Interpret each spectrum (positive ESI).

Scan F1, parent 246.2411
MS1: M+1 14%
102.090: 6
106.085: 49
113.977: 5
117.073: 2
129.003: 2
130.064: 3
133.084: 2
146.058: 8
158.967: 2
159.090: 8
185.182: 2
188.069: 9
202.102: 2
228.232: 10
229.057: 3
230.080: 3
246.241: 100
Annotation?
Best ion formula, uncertain: C14H32NO2+. Confidence 0.86. Elutes at 337 s. Collision energy 17.
Possible structures for C14H28O2 [M+NH4]+ (probability): Myristic acid, CCCCCCCCCCCCCC(=O)O, p=30%; something else, p=70%
Peak formulas, by exact mass: 246.241 precursor; 228.232 C14H30NO+ (H2O lost); 106.085 C4H12NO2+; 102.090 C5H12NO+

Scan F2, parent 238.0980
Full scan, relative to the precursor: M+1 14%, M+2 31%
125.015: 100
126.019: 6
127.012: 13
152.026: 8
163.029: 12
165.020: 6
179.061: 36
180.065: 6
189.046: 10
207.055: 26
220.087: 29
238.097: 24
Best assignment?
Likely Ketamine, CNC1(c2ccccc2Cl)CCCCC1=O (C13H16ClNO, [M+H]+). Confidence 0.74. Elutes at 340 s. Collision energy 17.
Possible structures for C13H16ClNO [M+H]+ (probability): Ketamine, CNC1(c2ccccc2Cl)CCCCC1=O, p=74%; something else, p=26%
Peak formulas, by exact mass: 238.097 precursor; 220.087 C13H15ClN+ (H2O lost); 207.055 C12H12ClO+ (CH5N lost); 189.046 C12H10Cl+ (CH7NO lost); 179.061 C11H12Cl+ (C2H5NO lost); 163.029 C10H8Cl+ (C3H9NO lost); 152.026 C8H7ClN+ (C5H10O lost); 125.015 C7H6Cl+ chlorobenzyl

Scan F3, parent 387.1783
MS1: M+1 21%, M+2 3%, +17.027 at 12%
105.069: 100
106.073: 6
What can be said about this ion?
[M+H]+ of C22H26O6; best candidate, uncertain: Cc1ccc(C2OC3COC(c4ccc(C)cc4)OC3C(C(O)CO)O2)cc1. Confidence 0.51. Elutes at 340 s. Collision energy 29.
Possible structures for C22H26O6 [M+H]+ (probability): Cc1ccc(C2OC3COC(c4ccc(C)cc4)OC3C(C(O)CO)O2)cc1, p=51%; Cc1ccc(C2OCC(C3OC(c4ccc(C)cc4)OC3C(O)CO)O2)cc1, p=5%; Cc1ccc(C2OCC(C(O)C(O)C3COC(c4ccc(C)cc4)O3)O2)cc1, p=4%; something else, p=40%
Peak formulas, by exact mass: 105.069 C8H9+

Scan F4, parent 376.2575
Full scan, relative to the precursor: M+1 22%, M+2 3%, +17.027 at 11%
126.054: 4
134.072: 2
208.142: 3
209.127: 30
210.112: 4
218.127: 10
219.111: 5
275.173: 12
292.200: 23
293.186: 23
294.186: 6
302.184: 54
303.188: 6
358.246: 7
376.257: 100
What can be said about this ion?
[M+H]+ of C21H33N3O3; best candidate, uncertain: CC(C)(C)C(=O)Nc1cc(NC(=O)C(C)(C)C)cc(NC(=O)C(C)(C)C)c1. Confidence 0.57. Elutes at 341 s. Collision energy 28.
Possible structures for C21H33N3O3 [M+H]+ (probability): CC(C)(C)C(=O)Nc1cc(NC(=O)C(C)(C)C)cc(NC(=O)C(C)(C)C)c1, p=57%; something else, p=43%
Peak formulas, by exact mass: 376.257 precursor; 358.246 C21H32N3O2+ (H2O lost); 302.184 C17H24N3O2+ (C4H10O lost); 292.200 C16H26N3O2+ (C5H8O lost); 275.173 C16H23N2O2+; 219.111 C12H15N2O2+; 218.127 C12H16N3O+; 210.112 C11H16NO3+; 209.127 C11H17N2O2+; 208.142 C11H18N3O+; 126.054 C6H8NO2+

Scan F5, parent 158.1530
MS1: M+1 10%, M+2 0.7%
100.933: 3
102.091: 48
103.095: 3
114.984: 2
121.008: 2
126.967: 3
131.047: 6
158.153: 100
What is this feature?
Ion C9H20NO+, likely [M+H]+ of C9H19NO; structure open. A better scan would help confirm this. Confidence 0.78. Elutes at 343 s. Collision energy 10.
Peak formulas, by exact mass: 158.153 precursor; 102.091 C5H12NO+ (C4H8 lost)

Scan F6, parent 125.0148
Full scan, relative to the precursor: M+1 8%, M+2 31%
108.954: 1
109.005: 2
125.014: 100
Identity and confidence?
The ion is C7H6Cl+. May be an in-source fragment. Elutes at 344 s. Collision energy 8.

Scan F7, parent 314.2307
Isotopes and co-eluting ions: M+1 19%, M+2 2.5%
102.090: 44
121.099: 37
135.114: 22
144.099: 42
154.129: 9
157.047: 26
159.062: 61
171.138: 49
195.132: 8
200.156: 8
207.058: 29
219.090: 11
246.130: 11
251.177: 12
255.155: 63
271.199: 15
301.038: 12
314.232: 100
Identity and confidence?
Best ion formula, uncertain: C17H32NO4+. The call may need more than this one scan. Some main peaks are unassigned, so the spectrum may be mixed. Elutes at 347 s. Collision energy 23.

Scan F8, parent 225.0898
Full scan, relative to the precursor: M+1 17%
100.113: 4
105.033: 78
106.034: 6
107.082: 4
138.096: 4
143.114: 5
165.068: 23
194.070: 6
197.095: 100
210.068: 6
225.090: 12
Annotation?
Best ion formula, uncertain: C15H13O2+. The call may need more than this one scan. Confidence 0.84. Elutes at 349 s. Collision energy 16.
Possible structures for C15H14O3 [M+H-H2O]+ (probability): methyl 2-hydroxy-2,2-diphenylacetate, COC(=O)C(O)(c1ccccc1)c1ccccc1, p=35%; something else, p=65%
Peak formulas, by exact mass: 225.090 precursor; 197.095 C14H13O+ (CO lost); 165.068 C13H9+ (C2H4O2 lost); 105.033 C7H5O+

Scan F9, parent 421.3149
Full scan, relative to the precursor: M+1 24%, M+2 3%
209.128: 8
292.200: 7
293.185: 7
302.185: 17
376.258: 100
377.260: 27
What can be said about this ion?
Tentative formulas, best first: C23H41N4O3+ 0.64. If right, neutral C23H40N4O3, [M+H]+. If C23H41N4O3+: fragments: 376.258 C21H34N3O3+, 293.185 C16H25N2O3+, 292.200 C16H26N3O2+. Losses from the precursor: C2H7N to 376.258. Elutes at 352 s. Collision energy 31.

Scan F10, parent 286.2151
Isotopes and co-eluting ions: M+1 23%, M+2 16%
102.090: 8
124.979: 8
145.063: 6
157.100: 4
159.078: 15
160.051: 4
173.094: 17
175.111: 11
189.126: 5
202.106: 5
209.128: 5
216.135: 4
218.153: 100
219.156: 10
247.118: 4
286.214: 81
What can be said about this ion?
Tentative formulas, best first: C19H28NO+ 0.76. If right, neutral C19H27NO, [M+H]+. If C19H28NO+: main product ions: 218.153 C14H20NO+, 189.126 C13H17O+, 175.111 C12H15O+, 157.100 C12H13+, 102.090 C5H12NO+. Losses from the precursor: C5H8 to 218.153. Elutes at 352 s. Collision energy 20.

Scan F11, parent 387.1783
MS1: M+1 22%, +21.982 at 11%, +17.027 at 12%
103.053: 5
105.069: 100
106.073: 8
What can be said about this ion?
Ion C22H27O6+, likely [M+H]+ of C22H26O6; structure open. A better scan would help confirm this. Confidence 0.86. Elutes at 352 s. Collision energy 29.
Possible structures for C22H26O6 [M+H]+ (probability): Cc1ccc(C2OC3COC(c4ccc(C)cc4)OC3C(C(O)CO)O2)cc1, p=46%; Cc1ccc(C2OCC(C3OC(c4ccc(C)cc4)OC3C(O)CO)O2)cc1, p=5%; Cc1ccc(C2OCC(C(O)C(O)C3COC(c4ccc(C)cc4)O3)O2)cc1, p=3%; something else, p=46%
Peak formulas, by exact mass: 105.069 C8H9+; 103.053 C8H7+

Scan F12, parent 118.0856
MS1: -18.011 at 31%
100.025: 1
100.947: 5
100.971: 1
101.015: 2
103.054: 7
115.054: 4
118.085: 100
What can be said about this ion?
Best ion formula, uncertain: C5H12NO2+. Elutes at 353 s. Collision energy 7.

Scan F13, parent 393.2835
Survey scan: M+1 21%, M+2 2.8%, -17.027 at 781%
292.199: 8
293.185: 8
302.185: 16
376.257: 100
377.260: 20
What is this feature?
[M+NH4]+ of C21H33N3O3; best candidate, uncertain: CC(C)(C)C(=O)Nc1cc(NC(=O)C(C)(C)C)cc(NC(=O)C(C)(C)C)c1. Confidence 0.67. Elutes at 355 s. Collision energy 29.
Possible structures for C21H33N3O3 [M+NH4]+ (probability): CC(C)(C)C(=O)Nc1cc(NC(=O)C(C)(C)C)cc(NC(=O)C(C)(C)C)c1, p=67%; N-[3,5-bis(2-methylbutanoylamino)phenyl]-2-methylbutanamide, CCC(C)C(=O)Nc1cc(NC(=O)C(C)CC)cc(NC(=O)C(C)CC)c1, p=5%; something else, p=28%
Peak formulas, by exact mass: 376.257 C21H34N3O3+ (NH3 lost); 293.185 C16H25N2O3+

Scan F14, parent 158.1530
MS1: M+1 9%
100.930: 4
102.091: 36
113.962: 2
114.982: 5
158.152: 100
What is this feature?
Ion C9H20NO+, likely [M+H]+ of C9H19NO; structure open. Confidence 0.84. Elutes at 355 s. Collision energy 10.
Peak formulas, by exact mass: 158.152 precursor; 102.091 C5H12NO+ (C4H8 lost)

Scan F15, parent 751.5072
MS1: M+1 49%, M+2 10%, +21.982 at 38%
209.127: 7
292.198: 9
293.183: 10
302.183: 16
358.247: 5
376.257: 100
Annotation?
Best ion formula, uncertain: C42H67N6O6+. Class: Benzene and substituted derivatives. Confidence 0.81. Elutes at 359 s. Collision energy 58.
Peak formulas, by exact mass: 376.257 C21H34N3O3+; 358.247 C21H32N3O2+; 209.127 C11H17N2O2+

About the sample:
Sample origin: Homo sapiens
MS platform: Agilent 6550 QTOF
Method: RPLC positive mode
Material: follicular fluid
Sample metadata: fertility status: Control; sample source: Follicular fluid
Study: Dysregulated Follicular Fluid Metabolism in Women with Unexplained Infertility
